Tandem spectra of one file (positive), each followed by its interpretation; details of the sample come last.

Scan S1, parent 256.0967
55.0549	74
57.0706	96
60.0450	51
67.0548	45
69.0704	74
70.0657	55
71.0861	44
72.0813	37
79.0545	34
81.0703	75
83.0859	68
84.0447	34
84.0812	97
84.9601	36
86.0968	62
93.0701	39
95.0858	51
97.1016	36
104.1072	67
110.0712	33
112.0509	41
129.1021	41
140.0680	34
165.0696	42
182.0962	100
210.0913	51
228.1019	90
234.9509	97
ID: Precursor loses CO to 228.1019, CH2O2 to 210.0913, C2H2O3 to 182.0962. Small ions: 110.0712 C5H8N3+, 104.1072 C5H14NO+, 97.1016 C7H13+, 93.0701 C7H9+, 86.0968 C5H12N+, 84.0812 C5H10N+, 84.0447 C4H6NO+, 83.0859 C6H11+, 81.0703 C6H9+, 79.0545 C6H7+, 72.0813 C4H10N+, 71.0861 C5H11+, 70.0657 C4H8N+, 69.0704 C5H9+, 67.0548 C5H7+, 60.0450 C2H6NO+, 57.0706 C4H9+, 55.0549 C4H7+. Observed at 1.2 min.

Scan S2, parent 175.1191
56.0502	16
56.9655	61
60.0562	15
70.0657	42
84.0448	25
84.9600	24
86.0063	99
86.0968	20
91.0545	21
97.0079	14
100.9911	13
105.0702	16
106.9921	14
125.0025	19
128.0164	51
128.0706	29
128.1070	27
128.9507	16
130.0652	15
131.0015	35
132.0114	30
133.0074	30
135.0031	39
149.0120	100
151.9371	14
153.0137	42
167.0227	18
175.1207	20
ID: Tentative composition C6H15N4O2+. May be an in-source fragment. Some main peaks are unassigned, so the spectrum may be mixed. Observed at 1.2 min.

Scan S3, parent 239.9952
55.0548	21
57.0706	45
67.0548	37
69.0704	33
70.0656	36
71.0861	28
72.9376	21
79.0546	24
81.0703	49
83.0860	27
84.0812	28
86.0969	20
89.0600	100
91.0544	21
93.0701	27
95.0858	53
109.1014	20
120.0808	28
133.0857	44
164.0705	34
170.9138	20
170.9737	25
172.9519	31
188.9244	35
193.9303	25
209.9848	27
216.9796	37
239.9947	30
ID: Likely inorganic or metal-containing ion. Observed at 1.4 min.

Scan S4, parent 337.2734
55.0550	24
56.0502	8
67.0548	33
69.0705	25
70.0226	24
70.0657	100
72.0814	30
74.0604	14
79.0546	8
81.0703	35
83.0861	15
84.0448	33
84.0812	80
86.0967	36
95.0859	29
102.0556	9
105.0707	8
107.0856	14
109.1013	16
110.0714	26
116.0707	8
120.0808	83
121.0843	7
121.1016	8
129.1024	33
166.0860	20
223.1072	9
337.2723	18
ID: Small ions: 121.1016 C9H13+, 120.0808 C8H10N+, 116.0707 C5H10NO2+, 110.0714 C5H8N3+, 109.1013 C8H13+, 107.0856 C8H11+, 105.0707 C8H9+, 102.0556 C4H8NO2+, 95.0859 C7H11+, 86.0967 C5H12N+, 84.0812 C5H10N+, 84.0448 C4H6NO+, 83.0861 C6H11+, 81.0703 C6H9+, 79.0546 C6H7+, 74.0604 C3H8NO+, 72.0814 C4H10N+, 70.0657 C4H8N+, 69.0705 C5H9+, 67.0548 C5H7+, 56.0502 C3H6N+, 55.0550 C4H7+. Observed at 1.4 min.

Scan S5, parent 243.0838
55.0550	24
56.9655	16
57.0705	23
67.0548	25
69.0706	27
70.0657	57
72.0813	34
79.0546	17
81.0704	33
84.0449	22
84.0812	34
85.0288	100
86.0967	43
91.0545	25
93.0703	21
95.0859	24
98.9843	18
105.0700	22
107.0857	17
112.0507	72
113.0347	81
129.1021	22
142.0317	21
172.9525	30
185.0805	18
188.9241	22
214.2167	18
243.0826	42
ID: Small ions: 113.0347 C4H5N2O2+, 112.0507 C4H6N3O+, 105.0700 C8H9+, 93.0703 C7H9+, 91.0545 C7H7+, 85.0288 C4H5O2+, 84.0812 C5H10N+, 84.0449 C4H6NO+, 81.0704 C6H9+, 79.0546 C6H7+, 69.0706 C5H9+, 67.0548 C5H7+, 57.0705 C4H9+, 55.0550 C4H7+. Observed at 1.6 min.

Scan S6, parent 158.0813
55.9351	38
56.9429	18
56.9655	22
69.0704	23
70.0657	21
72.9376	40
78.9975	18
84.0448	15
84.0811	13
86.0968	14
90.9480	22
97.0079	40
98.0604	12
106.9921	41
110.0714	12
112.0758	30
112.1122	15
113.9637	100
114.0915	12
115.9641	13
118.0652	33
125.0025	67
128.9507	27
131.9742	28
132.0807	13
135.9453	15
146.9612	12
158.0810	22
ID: Tentative composition C7H12NO3+. This scan alone may not settle the call. Some main peaks are unassigned, so the spectrum may be mixed. Observed at 2.0 min.

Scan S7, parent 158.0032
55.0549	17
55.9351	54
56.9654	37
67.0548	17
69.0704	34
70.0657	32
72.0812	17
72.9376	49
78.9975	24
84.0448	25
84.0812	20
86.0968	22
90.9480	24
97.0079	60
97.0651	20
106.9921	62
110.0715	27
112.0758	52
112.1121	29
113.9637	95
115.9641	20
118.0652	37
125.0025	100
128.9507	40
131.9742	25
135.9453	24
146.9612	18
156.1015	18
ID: Likely inorganic or metal-containing ion. This scan alone may not settle the call. Observed at 2.0 min.

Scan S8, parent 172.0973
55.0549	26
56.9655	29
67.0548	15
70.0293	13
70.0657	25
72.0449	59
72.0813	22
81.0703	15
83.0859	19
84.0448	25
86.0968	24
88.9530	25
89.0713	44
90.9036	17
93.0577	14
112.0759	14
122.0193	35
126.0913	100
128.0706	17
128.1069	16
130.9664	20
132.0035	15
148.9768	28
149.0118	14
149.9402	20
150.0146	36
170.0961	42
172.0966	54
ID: C8H14NO3+; most likely C8H13NO3 as [M+H]+. No structure assigned. Observed at 2.0 min.
Annotated peaks: 172.0966 C8H14NO3+ precursor | 128.1069 C7H14NO+ (CO2 lost) | 128.0706 C6H10NO2+ (C2H4O lost) | 126.0913 C7H12NO+ (CH2O2 lost) | 112.0759 C6H10NO+ (C2H4O2 lost) | 93.0577 C6H7N+• | 86.0968 C5H12N+ (C3H2O3 lost) | 84.0448 C4H6NO+ (C4H8O2 lost) | 83.0859 C6H11+ (C2H3NO3 lost) | 81.0703 C6H9+ (C2H5NO3 lost) | 72.0813 C4H10N+ (C4H4O3 lost) | 72.0449 C3H6NO+ (C5H8O2 lost) | 70.0657 C4H8N+ (C4H6O3 lost) | 70.0293 C3H4NO+ (C5H10O2 lost) | 67.0548 C5H7+ (C3H7NO3 lost) | 55.0549 C4H7+ (C4H7NO3 lost)

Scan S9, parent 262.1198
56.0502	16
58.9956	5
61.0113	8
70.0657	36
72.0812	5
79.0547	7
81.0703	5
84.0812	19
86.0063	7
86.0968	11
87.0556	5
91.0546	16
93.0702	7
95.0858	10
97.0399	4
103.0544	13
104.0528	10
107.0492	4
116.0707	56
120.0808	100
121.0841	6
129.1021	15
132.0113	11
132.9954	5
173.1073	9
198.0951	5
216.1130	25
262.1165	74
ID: Small ions: 173.1073 C11H13N2+, 120.0808 C8H10N+, 116.0707 C5H10NO2+, 103.0544 C8H7+, 95.0858 C7H11+, 93.0702 C7H9+, 91.0546 C7H7+, 86.0968 C5H12N+, 84.0812 C5H10N+, 79.0547 C6H7+, 70.0657 C4H8N+, 56.0502 C3H6N+. Candidate ion formulas, none certain: C11H21NO4P+ (score 0.25, explains 67%). Observed at 2.2 min.

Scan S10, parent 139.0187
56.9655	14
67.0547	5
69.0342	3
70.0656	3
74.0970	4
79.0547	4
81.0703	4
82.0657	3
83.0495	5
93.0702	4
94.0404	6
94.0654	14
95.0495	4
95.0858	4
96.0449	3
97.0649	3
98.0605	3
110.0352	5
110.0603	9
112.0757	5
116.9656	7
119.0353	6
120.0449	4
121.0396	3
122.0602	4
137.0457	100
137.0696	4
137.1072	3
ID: Likely inorganic or metal-containing ion. This scan alone may not settle the call. Observed at 2.3 min.

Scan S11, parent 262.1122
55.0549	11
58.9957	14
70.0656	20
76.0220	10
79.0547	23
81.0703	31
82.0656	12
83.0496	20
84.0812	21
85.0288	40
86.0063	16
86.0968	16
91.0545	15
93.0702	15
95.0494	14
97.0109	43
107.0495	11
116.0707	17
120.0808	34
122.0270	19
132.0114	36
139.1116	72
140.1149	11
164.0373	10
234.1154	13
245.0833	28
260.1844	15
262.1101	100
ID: Small ions: 120.0808 C8H10N+, 116.0707 C5H10NO2+, 95.0494 C6H7O+, 93.0702 C7H9+, 91.0545 C7H7+, 86.0968 C5H12N+, 85.0288 C4H5O2+, 84.0812 C5H10N+, 83.0496 C5H7O+, 82.0656 C5H8N+, 81.0703 C6H9+, 79.0547 C6H7+, 70.0656 C4H8N+, 55.0549 C4H7+. Observed at 2.3 min.

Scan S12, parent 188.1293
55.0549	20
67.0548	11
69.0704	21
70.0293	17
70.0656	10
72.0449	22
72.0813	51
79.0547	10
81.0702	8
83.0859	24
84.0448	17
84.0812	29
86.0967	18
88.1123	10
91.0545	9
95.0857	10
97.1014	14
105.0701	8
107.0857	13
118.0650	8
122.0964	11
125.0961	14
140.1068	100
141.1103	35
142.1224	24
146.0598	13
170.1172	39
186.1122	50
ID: Tentative composition C9H18NO3+. Observed at 2.3 min.
Annotated peaks: 170.1172 C9H16NO2+ (H2O lost) | 142.1224 C8H16NO+ (CH2O2 lost) | 140.1068 C8H14NO+ (CH4O2 lost) | 125.0961 C8H13O+ (CH5NO2 lost) | 122.0964 C8H12N+ (CH6O3 lost) | 118.0650 C8H8N+ (CH10O3 lost) | 107.0857 C8H11+ (CH7NO3 lost) | 105.0701 C8H9+ (CH9NO3 lost) | 97.1014 C7H13+ (C2H5NO3 lost) | 95.0857 C7H11+ (C2H7NO3 lost) | 91.0545 C7H7+ (C2H11NO3 lost) | 88.1123 C5H14N+ (C4H4O3 lost) | 86.0967 C5H12N+ (C4H6O3 lost) | 84.0812 C5H10N+ (C4H8O3 lost) | 84.0448 C4H6NO+ (C5H12O2 lost) | 83.0859 C6H11+ (C3H7NO3 lost) | 81.0702 C6H9+ (C3H9NO3 lost) | 79.0547 C6H7+ (C3H11NO3 lost) | 72.0813 C4H10N+ (C5H8O3 lost) | 72.0449 C3H6NO+ (C6H12O2 lost) | 70.0656 C4H8N+ (C5H10O3 lost) | 70.0293 C3H4NO+ (C6H14O2 lost) | 69.0704 C5H9+ (C4H9NO3 lost) | 67.0548 C5H7+ (C4H11NO3 lost) | 55.0549 C4H7+ (C5H11NO3 lost)

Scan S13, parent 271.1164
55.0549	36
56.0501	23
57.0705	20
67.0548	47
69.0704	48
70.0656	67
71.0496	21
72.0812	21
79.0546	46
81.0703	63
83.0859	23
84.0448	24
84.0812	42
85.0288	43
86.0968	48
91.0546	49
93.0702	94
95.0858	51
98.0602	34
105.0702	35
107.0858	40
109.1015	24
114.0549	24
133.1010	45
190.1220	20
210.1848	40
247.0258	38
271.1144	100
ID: Precursor loses C6H8O6 to 95.0858, C6H12O6 to 91.0546. Small ions: 133.1010 C10H13+, 114.0549 C5H8NO2+, 109.1015 C8H13+, 107.0858 C8H11+, 105.0702 C8H9+, 95.0858 C7H11+, 93.0702 C7H9+, 91.0546 C7H7+, 86.0968 C5H12N+, 85.0288 C4H5O2+, 84.0812 C5H10N+, 84.0448 C4H6NO+, 83.0859 C6H11+, 81.0703 C6H9+, 79.0546 C6H7+, 72.0812 C4H10N+, 71.0496 C4H7O+, 70.0656 C4H8N+, 69.0704 C5H9+, 67.0548 C5H7+, 57.0705 C4H9+, 56.0501 C3H6N+, 55.0549 C4H7+. Observed at 2.3 min.

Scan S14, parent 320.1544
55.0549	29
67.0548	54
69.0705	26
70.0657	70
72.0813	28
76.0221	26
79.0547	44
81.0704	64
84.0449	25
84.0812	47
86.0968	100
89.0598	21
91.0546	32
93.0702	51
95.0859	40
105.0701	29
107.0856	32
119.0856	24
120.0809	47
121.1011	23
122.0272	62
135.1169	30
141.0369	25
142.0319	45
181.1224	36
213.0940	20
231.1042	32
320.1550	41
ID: Small ions: 135.1169 C10H15+, 121.1011 C9H13+, 120.0809 C8H10N+, 119.0856 C9H11+, 107.0856 C8H11+, 105.0701 C8H9+, 95.0859 C7H11+, 93.0702 C7H9+, 91.0546 C7H7+, 89.0598 C4H9O2+, 86.0968 C5H12N+, 84.0812 C5H10N+, 84.0449 C4H6NO+, 81.0704 C6H9+, 79.0547 C6H7+, 72.0813 C4H10N+, 70.0657 C4H8N+, 69.0705 C5H9+, 67.0548 C5H7+, 55.0549 C4H7+. Observed at 2.3 min.

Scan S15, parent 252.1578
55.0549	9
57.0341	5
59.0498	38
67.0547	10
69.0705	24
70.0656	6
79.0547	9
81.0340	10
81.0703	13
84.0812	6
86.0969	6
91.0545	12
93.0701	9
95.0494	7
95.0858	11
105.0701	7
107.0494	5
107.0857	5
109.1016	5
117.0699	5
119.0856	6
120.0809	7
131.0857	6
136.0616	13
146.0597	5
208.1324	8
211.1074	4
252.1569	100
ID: Tentative composition C12H23NNaO3+. This ion alone may not settle the call. Observed at 2.3 min.
Annotated peaks: 252.1569 C12H23NNaO3+ precursor | 208.1324 C10H19NNaO2+ (C2H4O lost) | 131.0857 C10H11+ (C2H12NNaO3 lost) | 120.0809 C8H10N+ (C4H13NaO3 lost) | 119.0856 C9H11+ (C3H12NNaO3 lost) | 117.0699 C9H9+ (C3H14NNaO3 lost) | 109.1016 C8H13+ (C4H10NNaO3 lost) | 107.0857 C8H11+ (C4H12NNaO3 lost) | 107.0494 C7H7O+ (C5H16NNaO2 lost) | 105.0701 C8H9+ (C4H14NNaO3 lost) | 95.0858 C7H11+ (C5H12NNaO3 lost) | 95.0494 C6H7O+ (C6H16NNaO2 lost) | 93.0701 C7H9+ (C5H14NNaO3 lost) | 91.0545 C7H7+ (C5H16NNaO3 lost) | 86.0969 C5H12N+ (C7H11NaO3 lost) | 84.0812 C5H10N+ (C7H13NaO3 lost) | 81.0703 C6H9+ (C6H14NNaO3 lost) | 81.0340 C5H5O+ (C7H18NNaO2 lost) | 79.0547 C6H7+ (C6H16NNaO3 lost) | 70.0656 C4H8N+ (C8H15NaO3 lost) | 69.0705 C5H9+ (C7H14NNaO3 lost) | 67.0547 C5H7+ (C7H16NNaO3 lost) | 59.0498 C3H7O+ (C9H16NNaO2 lost) | 57.0341 C3H5O+ (C9H18NNaO2 lost) | 55.0549 C4H7+ (C8H16NNaO3 lost)

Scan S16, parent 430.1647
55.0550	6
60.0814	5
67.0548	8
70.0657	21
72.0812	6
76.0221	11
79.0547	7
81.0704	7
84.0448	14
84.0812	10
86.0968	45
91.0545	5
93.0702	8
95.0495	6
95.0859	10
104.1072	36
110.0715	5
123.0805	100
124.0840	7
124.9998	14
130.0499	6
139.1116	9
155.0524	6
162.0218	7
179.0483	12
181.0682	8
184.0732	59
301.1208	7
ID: Small ions: 130.0499 C5H8NO3+, 104.1072 C5H14NO+, 95.0859 C7H11+, 95.0495 C6H7O+, 93.0702 C7H9+, 91.0545 C7H7+, 86.0968 C5H12N+, 84.0812 C5H10N+, 84.0448 C4H6NO+, 81.0704 C6H9+, 79.0547 C6H7+, 72.0812 C4H10N+, 70.0657 C4H8N+, 67.0548 C5H7+, 60.0814 C3H10N+, 55.0550 C4H7+. Candidate ion formulas, none certain: C18H28N3O7S+ (score 0.09, explains 92%). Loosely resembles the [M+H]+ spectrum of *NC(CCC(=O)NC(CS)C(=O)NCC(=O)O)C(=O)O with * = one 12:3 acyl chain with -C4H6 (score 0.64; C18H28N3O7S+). Observed at 2.4 min.

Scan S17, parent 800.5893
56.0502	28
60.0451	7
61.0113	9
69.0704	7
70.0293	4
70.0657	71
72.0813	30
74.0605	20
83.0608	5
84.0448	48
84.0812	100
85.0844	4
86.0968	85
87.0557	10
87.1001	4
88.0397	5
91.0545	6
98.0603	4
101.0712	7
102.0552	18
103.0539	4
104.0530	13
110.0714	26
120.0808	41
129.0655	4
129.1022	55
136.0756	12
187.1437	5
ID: Small ions: 120.0808 C8H10N+, 110.0714 C5H8N3+, 102.0552 C4H8NO2+, 101.0712 C4H9N2O+, 91.0545 C7H7+, 87.0557 C3H7N2O+, 86.0968 C5H12N+, 84.0812 C5H10N+, 84.0448 C4H6NO+, 83.0608 C4H7N2+, 74.0605 C3H8NO+, 72.0813 C4H10N+, 70.0657 C4H8N+, 69.0704 C5H9+, 60.0451 C2H6NO+, 56.0502 C3H6N+. Observed at 2.4 min.

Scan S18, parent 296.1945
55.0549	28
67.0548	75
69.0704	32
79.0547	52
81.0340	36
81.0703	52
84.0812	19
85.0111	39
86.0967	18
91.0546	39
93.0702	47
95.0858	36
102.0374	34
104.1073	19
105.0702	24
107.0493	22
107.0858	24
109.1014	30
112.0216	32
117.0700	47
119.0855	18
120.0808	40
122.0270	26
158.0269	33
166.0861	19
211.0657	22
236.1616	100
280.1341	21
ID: Small ions: 109.1014 C8H13+, 104.1073 C5H14NO+, 95.0858 C7H11+, 93.0702 C7H9+, 91.0546 C7H7+, 86.0967 C5H12N+, 84.0812 C5H10N+, 81.0703 C6H9+, 81.0340 C5H5O+, 79.0547 C6H7+, 69.0704 C5H9+, 67.0548 C5H7+, 55.0549 C4H7+. Observed at 2.4 min.

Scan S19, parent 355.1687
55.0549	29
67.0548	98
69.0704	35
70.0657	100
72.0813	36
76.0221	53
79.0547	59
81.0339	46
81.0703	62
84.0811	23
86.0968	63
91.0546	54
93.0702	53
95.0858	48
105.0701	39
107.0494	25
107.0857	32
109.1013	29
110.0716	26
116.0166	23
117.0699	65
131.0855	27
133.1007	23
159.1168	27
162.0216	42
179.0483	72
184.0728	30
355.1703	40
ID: Small ions: 159.1168 C12H15+, 133.1007 C10H13+, 131.0855 C10H11+, 117.0699 C9H9+, 109.1013 C8H13+, 107.0857 C8H11+, 107.0494 C7H7O+, 105.0701 C8H9+, 95.0858 C7H11+, 93.0702 C7H9+, 91.0546 C7H7+, 86.0968 C5H12N+, 84.0811 C5H10N+, 81.0703 C6H9+, 81.0339 C5H5O+, 79.0547 C6H7+, 72.0813 C4H10N+, 70.0657 C4H8N+, 69.0704 C5H9+, 67.0548 C5H7+, 55.0549 C4H7+. Candidate ion formulas, none certain: C17H27N2O4S+ (score 0.46, explains 100%). Observed at 2.4 min.

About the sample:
Organism or sample type: Mus musculus
Instrument: Q Exactive Plus
Preparation in this study: Tissue homogenised in water, extracted with 50% methanol then 3:1 dichloromethane:methanol, pooled; Kinetex C8 UHPLC, Q Exactive Plus, positive mode data-dependent MS/MS.
Sample: treatment: infected, carnitine; strain: C3H/HeJ; material: oesophagus; time: 17 days after infection; method: C8 column, positive mode, Q Exactive Plus; health: acute Chagas disease
Study: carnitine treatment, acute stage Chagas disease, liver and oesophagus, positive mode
